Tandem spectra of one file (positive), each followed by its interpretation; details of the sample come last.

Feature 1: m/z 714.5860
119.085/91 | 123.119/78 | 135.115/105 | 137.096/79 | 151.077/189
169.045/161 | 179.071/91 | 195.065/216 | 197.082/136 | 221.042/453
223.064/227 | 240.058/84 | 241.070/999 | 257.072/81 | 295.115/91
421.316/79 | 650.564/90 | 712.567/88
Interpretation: Low-mass fragments fit 137.096 C9H13O+, 119.085 C9H11+. tR 595 s.

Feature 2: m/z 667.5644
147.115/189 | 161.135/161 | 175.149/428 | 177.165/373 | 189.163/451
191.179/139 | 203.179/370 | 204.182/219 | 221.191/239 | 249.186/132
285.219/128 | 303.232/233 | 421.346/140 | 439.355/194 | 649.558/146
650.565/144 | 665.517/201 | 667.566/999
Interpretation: Tentative composition C44H75O4+. A better scan would help confirm this. tR 622 s.

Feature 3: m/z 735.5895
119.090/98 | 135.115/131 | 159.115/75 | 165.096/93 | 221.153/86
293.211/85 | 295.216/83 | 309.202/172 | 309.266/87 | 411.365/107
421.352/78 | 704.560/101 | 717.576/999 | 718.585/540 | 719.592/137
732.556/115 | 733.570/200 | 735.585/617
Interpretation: Candidate ion formulas, none certain: C43H79N2O7+ (score 0.46, explains 71%). tR 620 s.

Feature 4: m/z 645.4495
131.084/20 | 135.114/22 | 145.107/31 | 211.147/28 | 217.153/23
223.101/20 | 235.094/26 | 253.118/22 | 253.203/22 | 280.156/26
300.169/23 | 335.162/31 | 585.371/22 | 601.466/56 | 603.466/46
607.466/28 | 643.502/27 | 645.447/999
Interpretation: Tentative composition C40H62NaO5+. This ion alone may not settle the call. tR 605 s.

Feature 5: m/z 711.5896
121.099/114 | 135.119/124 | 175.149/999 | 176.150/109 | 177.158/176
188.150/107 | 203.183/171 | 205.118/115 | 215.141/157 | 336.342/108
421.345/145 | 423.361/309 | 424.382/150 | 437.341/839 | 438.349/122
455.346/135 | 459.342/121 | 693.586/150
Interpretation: Ion C46H79O5+, likely [M+H]+ of C46H78O5; structure open. tR 611 s.
Chance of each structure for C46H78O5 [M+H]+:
- CCCCCCCCCCCCCCCC(=O)OC1CCC2(C)C3CCC4(C)C(C5CC(C6OC6(C)C)OC5O)CCC4(C)C3=CCC2C1(C)C (0.32)
- something else (0.68)
Annotated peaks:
- 438.349: C30H46O2+•
- 437.341: C30H45O2+
- 423.361: C30H47O+
- 421.345: C30H45O+
- 175.149: C13H19+

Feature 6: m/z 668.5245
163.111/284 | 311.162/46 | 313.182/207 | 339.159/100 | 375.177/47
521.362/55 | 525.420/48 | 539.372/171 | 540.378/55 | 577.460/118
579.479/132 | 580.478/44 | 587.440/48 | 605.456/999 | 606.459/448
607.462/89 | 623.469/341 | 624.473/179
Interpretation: Precursor loses C2H7N to 623.469, C3H9NO2 to 577.460. tR 603 s.

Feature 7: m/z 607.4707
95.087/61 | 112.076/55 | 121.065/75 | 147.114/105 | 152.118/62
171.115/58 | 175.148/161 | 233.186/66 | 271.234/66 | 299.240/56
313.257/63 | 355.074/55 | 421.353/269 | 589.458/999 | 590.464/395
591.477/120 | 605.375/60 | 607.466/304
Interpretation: Low-mass fragments fit 121.065 C8H9O+, 112.076 C6H10NO+. tR 608 s.

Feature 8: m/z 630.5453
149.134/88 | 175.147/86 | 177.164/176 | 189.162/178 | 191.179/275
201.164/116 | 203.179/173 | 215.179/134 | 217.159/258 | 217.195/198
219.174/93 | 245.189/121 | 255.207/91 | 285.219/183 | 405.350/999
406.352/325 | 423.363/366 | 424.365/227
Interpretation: Ion C40H72NO4+, likely [M+NH4]+ of C40H68O4; structure open. tR 607 s.

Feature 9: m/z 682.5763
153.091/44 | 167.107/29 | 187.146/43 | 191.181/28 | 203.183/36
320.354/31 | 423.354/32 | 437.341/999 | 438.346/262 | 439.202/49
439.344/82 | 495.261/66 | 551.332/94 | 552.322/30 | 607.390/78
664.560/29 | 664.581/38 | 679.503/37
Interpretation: Tentative composition C44H76NO4+. Likely class: Prenol lipids. tR 619 s.
Chance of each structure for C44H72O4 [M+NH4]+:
- CCCCCCCCCCCCCC(=O)OC1CCC2(C)C(CCC3(C)C2CC=C2C4C5(CCC(C)C4(C)OC5=O)CCC23C)C1(C)C (0.20)
- something else (0.80)
Annotated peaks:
- 437.341: C30H45O2+
- 153.091: C9H13O2+

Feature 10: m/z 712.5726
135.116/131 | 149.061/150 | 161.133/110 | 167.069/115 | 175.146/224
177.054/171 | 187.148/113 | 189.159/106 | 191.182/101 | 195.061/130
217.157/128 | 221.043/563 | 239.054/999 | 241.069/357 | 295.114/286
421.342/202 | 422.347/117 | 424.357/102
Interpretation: Low-mass fragments fit 161.133 C12H17+. tR 599 s.

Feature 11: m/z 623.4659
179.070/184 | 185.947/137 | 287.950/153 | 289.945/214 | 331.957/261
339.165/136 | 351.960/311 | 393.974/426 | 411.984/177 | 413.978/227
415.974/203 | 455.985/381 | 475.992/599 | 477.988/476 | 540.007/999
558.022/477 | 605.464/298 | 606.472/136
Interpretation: Tentative composition C40H63O5+. This ion alone may not settle the call. tR 605 s.

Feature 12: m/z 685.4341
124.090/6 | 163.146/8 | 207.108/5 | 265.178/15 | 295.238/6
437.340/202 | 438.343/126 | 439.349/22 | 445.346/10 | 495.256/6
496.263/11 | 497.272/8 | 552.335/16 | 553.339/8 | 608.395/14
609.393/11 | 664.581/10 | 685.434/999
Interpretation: Tentative composition C42H63NaO4P+. This ion alone may not settle the call. tR 617 s.

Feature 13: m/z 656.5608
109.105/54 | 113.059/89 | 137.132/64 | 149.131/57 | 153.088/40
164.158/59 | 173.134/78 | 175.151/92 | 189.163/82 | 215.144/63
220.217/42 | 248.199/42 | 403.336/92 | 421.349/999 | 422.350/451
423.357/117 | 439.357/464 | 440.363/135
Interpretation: Tentative composition C42H74NO4+. Much of the strong signal is not assigned to this ion. tR 612 s.

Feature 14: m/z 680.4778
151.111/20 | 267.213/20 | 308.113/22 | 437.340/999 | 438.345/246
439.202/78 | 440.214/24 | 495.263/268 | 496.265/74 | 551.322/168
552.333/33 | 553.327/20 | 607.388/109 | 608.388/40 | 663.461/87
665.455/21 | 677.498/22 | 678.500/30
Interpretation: Tentative composition C42H67NO4P+. tR 618 s.

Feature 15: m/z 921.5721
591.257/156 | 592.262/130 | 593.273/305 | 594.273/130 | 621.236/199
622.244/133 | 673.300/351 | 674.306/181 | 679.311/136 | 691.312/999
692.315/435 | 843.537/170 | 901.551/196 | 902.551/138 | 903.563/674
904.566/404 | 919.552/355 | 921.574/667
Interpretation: Tentative composition C55H77N4O8+. tR 610 s.
Annotated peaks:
- 921.574: precursor
- 904.566: C55H76N4O7+•
- 903.563: C55H75N4O7+
- 902.551: C55H74N4O7+•
- 691.312: C42H45NO8+•
- 679.311: C39H43N4O7+
- 622.244: C37H36NO8+
- 621.236: C37H35NO8+•
- 594.273: C36H38N2O6+•
- 592.262: C32H38N3O8+
- 591.257: C32H37N3O8+•

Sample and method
Source: Atta texana
MS platform: maXis
Material: fungus garden
Extract: dichloromethane-methanol (2:1)
Setting: fungus garden layer C
Method: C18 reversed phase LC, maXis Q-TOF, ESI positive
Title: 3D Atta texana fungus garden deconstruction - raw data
